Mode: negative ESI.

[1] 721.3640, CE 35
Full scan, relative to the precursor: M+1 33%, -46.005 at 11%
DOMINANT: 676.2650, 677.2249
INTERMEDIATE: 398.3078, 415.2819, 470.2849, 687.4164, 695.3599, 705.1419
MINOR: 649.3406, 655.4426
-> Tentative composition C34H57O16-. A better scan would help confirm this. Some main peaks are unassigned, so the spectrum may be mixed. RT = 4378 s

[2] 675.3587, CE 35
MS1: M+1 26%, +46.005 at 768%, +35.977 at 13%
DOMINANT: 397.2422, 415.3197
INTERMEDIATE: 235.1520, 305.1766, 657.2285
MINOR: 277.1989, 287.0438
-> Tentative composition C33H55O14-. This ion alone may not settle the call. RT = 4376 s

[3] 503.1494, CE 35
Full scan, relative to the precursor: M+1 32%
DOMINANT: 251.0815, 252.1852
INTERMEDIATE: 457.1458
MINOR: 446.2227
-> Tentative formulas, best first: C20H27N2O13- 0.25. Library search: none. RT = 4376 s

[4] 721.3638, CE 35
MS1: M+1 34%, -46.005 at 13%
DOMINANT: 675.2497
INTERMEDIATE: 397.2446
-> Tentative composition C34H57O16-. A better scan would help confirm this. Some main peaks are unassigned, so the spectrum may be mixed. RT = 4382 s

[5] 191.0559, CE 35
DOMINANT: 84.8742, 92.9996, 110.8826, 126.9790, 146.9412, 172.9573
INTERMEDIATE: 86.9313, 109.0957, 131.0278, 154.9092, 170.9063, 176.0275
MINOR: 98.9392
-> Tentative composition C7H11O6-. Some main peaks are unassigned, so the spectrum may be mixed. The spectrum may be mixed. RT = 4429 s

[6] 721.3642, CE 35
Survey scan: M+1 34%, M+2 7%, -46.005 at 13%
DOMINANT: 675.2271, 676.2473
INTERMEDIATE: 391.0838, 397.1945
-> Tentative composition C34H57O16-. A better scan would help confirm this. Some main peaks are unassigned, so the spectrum may be mixed. RT = 4375 s

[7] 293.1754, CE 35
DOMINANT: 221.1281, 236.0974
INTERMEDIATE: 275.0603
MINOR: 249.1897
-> Tentative composition C17H25O4-. Some main peaks are unassigned, so the spectrum may be mixed. RT = 4408 s

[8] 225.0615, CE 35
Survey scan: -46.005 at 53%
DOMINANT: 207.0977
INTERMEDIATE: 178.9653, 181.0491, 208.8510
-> The ion is C7H13O8-. A better scan would help confirm this. Some main peaks are unassigned, so the spectrum may be mixed. RT = 4433 s

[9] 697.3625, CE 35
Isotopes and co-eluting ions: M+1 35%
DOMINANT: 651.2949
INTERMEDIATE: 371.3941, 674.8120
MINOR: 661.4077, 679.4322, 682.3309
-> Tentative formulas, best first: C38H54N2O8P- 0.09. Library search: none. RT = 4401 s

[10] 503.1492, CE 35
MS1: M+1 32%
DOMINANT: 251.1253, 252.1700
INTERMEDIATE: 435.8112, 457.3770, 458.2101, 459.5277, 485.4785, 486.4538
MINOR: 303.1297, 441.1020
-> Tentative formulas, best first: C24H27N2O8S- 0.14. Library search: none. RT = 4377 s

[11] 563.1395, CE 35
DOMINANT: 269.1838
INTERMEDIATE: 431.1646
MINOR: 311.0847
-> The ion is C26H27O14-. A better scan would help confirm this. Some main peaks are unassigned, so the spectrum may be mixed. The spectrum may be mixed. RT = 4430 s

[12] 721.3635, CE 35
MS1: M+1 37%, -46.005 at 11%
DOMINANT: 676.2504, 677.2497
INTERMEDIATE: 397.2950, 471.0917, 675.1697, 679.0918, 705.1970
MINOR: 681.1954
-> Tentative composition C34H57O16-. A better scan would help confirm this. Some main peaks are unassigned, so the spectrum may be mixed. RT = 4381 s

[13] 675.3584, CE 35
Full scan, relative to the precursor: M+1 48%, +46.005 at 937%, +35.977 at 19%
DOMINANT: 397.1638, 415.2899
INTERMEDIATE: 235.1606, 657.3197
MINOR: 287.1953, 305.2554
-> Tentative composition C33H55O14-. This ion alone may not settle the call. Some main peaks are unassigned, so the spectrum may be mixed. RT = 4380 s

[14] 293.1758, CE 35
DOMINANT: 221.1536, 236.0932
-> Tentative composition C17H25O4-. Some main peaks are unassigned, so the spectrum may be mixed. RT = 4404 s

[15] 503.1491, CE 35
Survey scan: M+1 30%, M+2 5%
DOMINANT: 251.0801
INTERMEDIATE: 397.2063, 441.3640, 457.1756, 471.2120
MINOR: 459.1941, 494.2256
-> Tentative formulas, best first: C24H27N2O8S- 0.15. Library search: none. RT = 4410 s

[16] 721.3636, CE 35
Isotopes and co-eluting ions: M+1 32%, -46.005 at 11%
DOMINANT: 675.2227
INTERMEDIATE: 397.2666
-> Tentative composition C34H57O16-. A better scan would help confirm this. Some main peaks are unassigned, so the spectrum may be mixed. RT = 4384 s

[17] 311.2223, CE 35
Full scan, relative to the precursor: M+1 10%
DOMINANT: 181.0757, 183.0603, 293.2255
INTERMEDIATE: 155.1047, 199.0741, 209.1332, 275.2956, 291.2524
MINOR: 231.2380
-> Tentative composition C18H31O4-. A better scan would help confirm this. Some main peaks are unassigned, so the spectrum may be mixed. RT = 4398 s

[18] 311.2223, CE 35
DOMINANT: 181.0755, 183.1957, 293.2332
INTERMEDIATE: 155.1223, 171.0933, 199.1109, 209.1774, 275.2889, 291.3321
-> Tentative composition C18H31O4-. A better scan would help confirm this. Some main peaks are unassigned, so the spectrum may be mixed. RT = 4396 s

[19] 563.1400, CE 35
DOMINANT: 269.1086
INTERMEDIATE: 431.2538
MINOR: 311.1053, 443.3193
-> The ion is C26H27O14-. A better scan would help confirm this. Some main peaks are unassigned, so the spectrum may be mixed. The spectrum may be mixed. RT = 4434 s

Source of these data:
Listed for the study as a whole: Petroselinum crispum, blank sample
MS platform: LTQ-FT (Thermo Fisher Scientific)
Run details: tissue: shoot; organism: Petroselinum crispum; treatment: cultivation shelf grown, 15N labeled
Data set: LC-MS analysis of parsley
Accession: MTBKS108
